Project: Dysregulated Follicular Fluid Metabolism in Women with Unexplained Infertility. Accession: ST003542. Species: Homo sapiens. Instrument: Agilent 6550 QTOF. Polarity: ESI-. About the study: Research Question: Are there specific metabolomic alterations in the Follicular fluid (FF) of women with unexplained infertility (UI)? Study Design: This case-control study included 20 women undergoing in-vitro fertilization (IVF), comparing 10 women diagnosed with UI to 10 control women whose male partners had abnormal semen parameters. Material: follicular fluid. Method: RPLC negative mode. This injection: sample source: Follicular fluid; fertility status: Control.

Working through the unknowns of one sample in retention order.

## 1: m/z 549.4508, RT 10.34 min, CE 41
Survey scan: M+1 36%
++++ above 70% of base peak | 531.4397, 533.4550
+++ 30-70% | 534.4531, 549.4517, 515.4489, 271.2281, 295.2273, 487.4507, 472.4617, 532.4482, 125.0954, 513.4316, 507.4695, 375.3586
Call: Best ion formula, uncertain: C33H62N2O2P-. This scan alone may not settle the call.

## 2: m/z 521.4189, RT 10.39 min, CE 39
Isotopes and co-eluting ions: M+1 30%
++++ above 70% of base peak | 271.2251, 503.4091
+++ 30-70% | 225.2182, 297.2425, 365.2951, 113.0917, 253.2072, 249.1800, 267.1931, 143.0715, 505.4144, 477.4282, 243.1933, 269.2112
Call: Best ion formula, uncertain: C32H57O5-. This scan alone may not settle the call. Some main peaks are unassigned, so the spectrum may be mixed.

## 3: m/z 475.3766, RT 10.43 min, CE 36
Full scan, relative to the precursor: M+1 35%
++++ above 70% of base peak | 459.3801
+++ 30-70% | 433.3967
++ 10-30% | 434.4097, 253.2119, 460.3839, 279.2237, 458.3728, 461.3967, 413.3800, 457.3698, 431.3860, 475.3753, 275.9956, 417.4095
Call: Best ion formula, uncertain: C30H51O4-. Some main peaks are unassigned, so the spectrum may be mixed.

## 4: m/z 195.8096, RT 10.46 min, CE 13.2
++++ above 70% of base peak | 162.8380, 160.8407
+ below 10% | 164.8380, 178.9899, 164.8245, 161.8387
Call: Reads as inorganic or metal-containing ion.

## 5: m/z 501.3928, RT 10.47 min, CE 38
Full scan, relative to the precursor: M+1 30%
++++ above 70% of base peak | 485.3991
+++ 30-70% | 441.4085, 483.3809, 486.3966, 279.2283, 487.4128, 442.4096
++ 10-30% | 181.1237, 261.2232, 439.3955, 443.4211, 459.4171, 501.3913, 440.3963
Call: Losses from the precursor: H2O to 483.3809. No confident formula. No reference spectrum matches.

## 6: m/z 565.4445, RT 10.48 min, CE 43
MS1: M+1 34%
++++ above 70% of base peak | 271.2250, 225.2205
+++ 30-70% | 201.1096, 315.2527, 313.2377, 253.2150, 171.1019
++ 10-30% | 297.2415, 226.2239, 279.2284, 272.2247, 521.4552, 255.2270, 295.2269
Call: Best ion formula, uncertain: C34H61O6-. This scan alone may not settle the call.
Fragment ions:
171.1019 = C9H15O3-
225.2205 = C15H29O-
253.2150 = C16H29O2-
271.2250 = C16H31O3-
295.2269 = C18H31O3-
297.2415 = C18H33O3-
313.2377 = C18H33O4-
315.2527 = C18H35O4-
521.4552 = C33H61O4-

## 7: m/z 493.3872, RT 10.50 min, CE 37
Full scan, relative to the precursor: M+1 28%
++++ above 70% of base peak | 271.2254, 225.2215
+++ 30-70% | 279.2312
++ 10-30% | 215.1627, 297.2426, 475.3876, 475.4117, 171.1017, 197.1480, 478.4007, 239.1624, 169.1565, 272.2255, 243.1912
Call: Best ion formula, uncertain: C30H53O5-.
Fragment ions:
171.1017 = C9H15O3-
215.1627 = C12H23O3-
225.2215 = C15H29O-
239.1624 = C14H23O3-
271.2254 = C16H31O3-
279.2312 = C18H31O2-
297.2426 = C18H33O3-

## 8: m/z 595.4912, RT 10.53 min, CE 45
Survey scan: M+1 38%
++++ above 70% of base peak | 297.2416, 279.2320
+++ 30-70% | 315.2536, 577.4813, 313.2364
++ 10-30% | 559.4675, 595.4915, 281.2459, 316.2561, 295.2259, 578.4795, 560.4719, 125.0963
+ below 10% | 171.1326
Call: Ion formula C36H67O6-; adduct and structure open. Likely class: Fatty Acyls. This scan alone may not settle the call.
Fragment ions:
125.0963 = C8H13O-
279.2320 = C18H31O2-
281.2459 = C18H33O2-
295.2259 = C18H31O3-
297.2416 = C18H33O3-
313.2364 = C18H33O4-
559.4675 = C36H63O4-
577.4813 = C36H65O5-
595.4915 = C36H67O6- precursor

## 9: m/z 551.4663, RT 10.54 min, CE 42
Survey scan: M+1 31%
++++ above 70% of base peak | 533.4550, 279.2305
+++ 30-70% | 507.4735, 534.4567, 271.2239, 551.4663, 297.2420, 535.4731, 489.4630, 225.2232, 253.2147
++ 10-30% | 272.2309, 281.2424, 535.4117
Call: Best ion formula, uncertain: C34H63O5-. This scan alone may not settle the call.

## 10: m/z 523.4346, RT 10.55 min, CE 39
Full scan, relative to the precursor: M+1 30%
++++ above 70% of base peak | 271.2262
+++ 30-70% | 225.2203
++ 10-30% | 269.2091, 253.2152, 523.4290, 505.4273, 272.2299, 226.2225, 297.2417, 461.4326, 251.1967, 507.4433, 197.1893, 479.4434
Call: Best ion formula, uncertain: C32H59O5-.
Fragment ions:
197.1893 = C13H25O-
225.2203 = C15H29O-
253.2152 = C16H29O2-
269.2091 = C16H29O3-
271.2262 = C16H31O3-
297.2417 = C18H33O3-
461.4326 = C31H57O2-
479.4434 = C31H59O3-
523.4290 = C32H59O5- precursor

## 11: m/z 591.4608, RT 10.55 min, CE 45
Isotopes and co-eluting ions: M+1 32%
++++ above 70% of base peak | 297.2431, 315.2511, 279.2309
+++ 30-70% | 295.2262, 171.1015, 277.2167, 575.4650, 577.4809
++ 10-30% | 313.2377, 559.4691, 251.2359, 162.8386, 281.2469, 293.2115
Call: The ion at 295.2262 would be the monomer if this is a proton-bound dimer. Low-mass fragments fit 171.1015 C9H15O3-. No confident formula. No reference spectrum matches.

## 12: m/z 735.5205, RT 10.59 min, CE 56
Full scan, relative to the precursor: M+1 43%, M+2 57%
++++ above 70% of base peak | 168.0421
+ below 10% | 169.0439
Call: Tentatively the lipid SM 34:2;O2 (C39H77N2O6P, [M+Cl]-). This scan alone may not settle the call.

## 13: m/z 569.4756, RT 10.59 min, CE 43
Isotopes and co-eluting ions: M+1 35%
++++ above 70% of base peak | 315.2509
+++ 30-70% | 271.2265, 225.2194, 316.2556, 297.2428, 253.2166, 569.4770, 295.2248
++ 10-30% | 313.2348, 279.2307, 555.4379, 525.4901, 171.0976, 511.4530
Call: Best ion formula, uncertain: C34H65O6-.
Fragment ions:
225.2194 = C15H29O-
253.2166 = C16H29O2-
271.2265 = C16H31O3-
279.2307 = C18H31O2-
295.2248 = C18H31O3-
297.2428 = C18H33O3-
313.2348 = C18H33O4-
315.2509 = C18H35O4-
569.4770 = C34H65O6- precursor

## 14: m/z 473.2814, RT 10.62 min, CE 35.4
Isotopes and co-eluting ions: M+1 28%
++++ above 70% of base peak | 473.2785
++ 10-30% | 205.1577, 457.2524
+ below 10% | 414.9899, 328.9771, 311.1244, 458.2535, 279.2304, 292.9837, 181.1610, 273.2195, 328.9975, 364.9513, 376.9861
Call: Best ion formula, uncertain: C28H42O4P-. This scan alone may not settle the call.

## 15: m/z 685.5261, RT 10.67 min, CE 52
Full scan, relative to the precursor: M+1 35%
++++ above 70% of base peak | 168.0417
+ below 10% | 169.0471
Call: Likely the lipid SM 33:2;O2 (C38H75N2O6P, [M-H]-).
Fragment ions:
168.0417 = C4H11NO4P-

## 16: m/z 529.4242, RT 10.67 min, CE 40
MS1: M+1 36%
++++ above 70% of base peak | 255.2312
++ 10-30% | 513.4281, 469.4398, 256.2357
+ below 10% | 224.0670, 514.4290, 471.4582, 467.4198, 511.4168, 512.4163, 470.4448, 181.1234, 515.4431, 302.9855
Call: Candidate ion formulas, none certain: C34H57O4- (score 0.86, explains 43%). The first would be C34H58O4 as [M-H]-. If C34H57O4-: main product ions: 467.4198 C33H55O-, 255.2312 C16H31O2-. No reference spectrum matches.

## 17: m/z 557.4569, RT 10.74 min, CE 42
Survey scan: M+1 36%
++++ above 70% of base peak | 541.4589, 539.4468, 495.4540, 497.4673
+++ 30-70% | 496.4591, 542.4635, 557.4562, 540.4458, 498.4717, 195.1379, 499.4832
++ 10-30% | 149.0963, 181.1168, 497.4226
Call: Losses from the precursor: H2O to 539.4468. Low-mass fragments fit 149.0963 C10H13O-. No confident formula. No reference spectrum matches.

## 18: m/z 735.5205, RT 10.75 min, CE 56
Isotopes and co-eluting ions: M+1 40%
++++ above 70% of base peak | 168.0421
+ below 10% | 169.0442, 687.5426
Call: Tentatively the lipid SM 34:2;O2 (C39H77N2O6P, [M+Cl]-). This scan alone may not settle the call.

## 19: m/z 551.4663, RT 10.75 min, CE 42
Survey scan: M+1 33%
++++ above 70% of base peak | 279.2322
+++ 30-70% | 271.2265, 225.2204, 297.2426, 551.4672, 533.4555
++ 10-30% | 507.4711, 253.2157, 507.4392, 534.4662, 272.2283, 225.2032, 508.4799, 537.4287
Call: Best ion formula, uncertain: C34H63O5-. This scan alone may not settle the call.
Fragment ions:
225.2204 = C15H29O-
253.2157 = C16H29O2-
271.2265 = C16H31O3-
279.2322 = C18H31O2-
297.2426 = C18H33O3-
507.4392 = C32H59O4-
507.4711 = C33H63O3-
533.4555 = C34H61O4-
551.4672 = C34H63O5- precursor

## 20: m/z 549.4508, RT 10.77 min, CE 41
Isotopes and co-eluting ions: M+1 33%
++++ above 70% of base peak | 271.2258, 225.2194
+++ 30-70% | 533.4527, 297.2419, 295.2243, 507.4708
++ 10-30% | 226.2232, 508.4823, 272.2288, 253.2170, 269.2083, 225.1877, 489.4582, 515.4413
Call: Candidate ion formulas, none certain: C34H61O5- (score 0.34, explains 53%). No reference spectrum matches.

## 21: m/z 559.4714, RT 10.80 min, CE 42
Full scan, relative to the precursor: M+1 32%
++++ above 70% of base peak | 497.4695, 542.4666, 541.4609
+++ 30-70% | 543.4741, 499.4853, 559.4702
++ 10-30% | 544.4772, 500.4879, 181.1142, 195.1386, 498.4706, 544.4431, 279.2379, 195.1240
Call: Best ion formula, uncertain: C36H63O4-. Another ion of the same compound would help confirm this.
Fragment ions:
497.4695 = C35H61O-
541.4609 = C36H61O3-
542.4666 = C36H62O3-•
544.4431 = C35H60O4-•
559.4702 = C36H63O4- precursor

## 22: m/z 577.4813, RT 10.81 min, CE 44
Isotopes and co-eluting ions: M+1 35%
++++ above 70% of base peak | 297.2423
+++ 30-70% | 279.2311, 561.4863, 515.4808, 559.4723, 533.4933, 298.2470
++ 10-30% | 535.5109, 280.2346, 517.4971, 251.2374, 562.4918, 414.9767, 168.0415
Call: Best ion formula, uncertain: C36H65O5-.

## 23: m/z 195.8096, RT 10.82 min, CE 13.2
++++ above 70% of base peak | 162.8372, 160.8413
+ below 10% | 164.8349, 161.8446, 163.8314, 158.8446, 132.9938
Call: Reads as inorganic or metal-containing ion.

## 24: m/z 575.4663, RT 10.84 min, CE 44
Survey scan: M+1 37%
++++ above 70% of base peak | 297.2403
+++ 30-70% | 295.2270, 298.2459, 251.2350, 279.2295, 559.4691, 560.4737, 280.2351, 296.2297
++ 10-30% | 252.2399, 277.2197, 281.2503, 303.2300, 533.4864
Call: Best ion formula, uncertain: C36H63O5-.

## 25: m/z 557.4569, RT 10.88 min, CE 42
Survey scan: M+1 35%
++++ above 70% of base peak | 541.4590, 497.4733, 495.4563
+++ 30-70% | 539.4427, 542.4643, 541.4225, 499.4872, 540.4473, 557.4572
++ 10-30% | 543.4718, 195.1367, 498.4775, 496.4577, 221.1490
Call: Candidate ion formulas, none certain: C33H65O4S- (score 0.83, explains 52%). The first would be C33H66O4S as [M-H]-. If C33H65O4S-: main product ions: 541.4225 C32H61O4S-, 539.4427 C33H63O3S-, 495.4563 C32H63OS-, 195.1367 C12H19O2-. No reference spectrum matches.

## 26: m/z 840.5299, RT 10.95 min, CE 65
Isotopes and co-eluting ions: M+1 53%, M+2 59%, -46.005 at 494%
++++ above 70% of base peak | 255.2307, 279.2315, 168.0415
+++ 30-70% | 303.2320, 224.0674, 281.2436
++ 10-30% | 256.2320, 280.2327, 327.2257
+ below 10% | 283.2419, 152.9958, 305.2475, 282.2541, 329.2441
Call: Best ion formula, uncertain: C45H79NO11P-.
Fragment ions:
168.0415 = C4H11NO4P-
224.0674 = C7H15NO5P-
255.2307 = C16H31O2-
279.2315 = C18H31O2-
283.2419 = C21H31-
303.2320 = C20H31O2-
305.2475 = C20H33O2-
329.2441 = C22H33O2-

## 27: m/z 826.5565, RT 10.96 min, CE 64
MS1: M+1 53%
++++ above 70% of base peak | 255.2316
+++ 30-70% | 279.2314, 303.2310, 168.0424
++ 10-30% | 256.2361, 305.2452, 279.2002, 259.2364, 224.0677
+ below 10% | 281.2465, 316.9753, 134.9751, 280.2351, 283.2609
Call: Likely the lipid PC 36:4 (C44H80NO8P, [M+HCOO]-).
Fragment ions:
168.0424 = C4H11NO4P-
224.0677 = C7H15NO5P-
255.2316 = C16H31O2-
279.2314 = C18H31O2-
281.2465 = C18H33O2-
283.2609 = C18H35O2-
303.2310 = C20H31O2-
305.2452 = C20H33O2-

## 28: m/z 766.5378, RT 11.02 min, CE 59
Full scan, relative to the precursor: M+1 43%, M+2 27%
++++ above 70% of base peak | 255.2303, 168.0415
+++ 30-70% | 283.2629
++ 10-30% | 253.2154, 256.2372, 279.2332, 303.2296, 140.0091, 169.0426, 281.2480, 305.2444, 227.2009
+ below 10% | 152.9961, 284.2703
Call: Tentatively CCCCCC=CCC=CCC=CCC=CCCCC(=O)OC(COC(=O)CCCCCCCCCCCCCCC)COP(=O)(O)OCCN(C)C or a related isomer (C43H78NO8P, [M-H]-). Likely class: Glycerophospholipids.
Fragment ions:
168.0415 = C4H11NO4P-
227.2009 = C14H27O2-
253.2154 = C16H29O2-
255.2303 = C16H31O2-
283.2629 = C18H35O2-
303.2296 = C20H31O2-
305.2444 = C20H33O2-
Candidates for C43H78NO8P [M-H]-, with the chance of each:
4% CCCCCC=CCC=CCC=CCC=CCCCC(=O)OC(COC(=O)CCCCCCCCCCCCCCC)COP(=O)(O)OCCN(C)C
4% CCCCCC=CCC=CCC=CCCCCCCC(=O)OCC(COP(=O)(O)OCCN(C)C)OC(=O)CCCCCCCC=CCCCCCC
4% CCC=CCC=CCC=CCCCCCCCC(=O)OCC(COP(=O)(O)OCCN(C)C)OC(=O)CCCCCCCC=CCCCCCCCC
88% not listed

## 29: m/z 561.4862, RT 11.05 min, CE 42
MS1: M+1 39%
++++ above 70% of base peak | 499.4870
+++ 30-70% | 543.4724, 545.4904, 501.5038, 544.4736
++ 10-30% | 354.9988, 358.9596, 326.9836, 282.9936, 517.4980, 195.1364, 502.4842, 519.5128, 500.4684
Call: Best ion formula, uncertain: C36H65O4-. Some main peaks are unassigned, so the spectrum may be mixed.
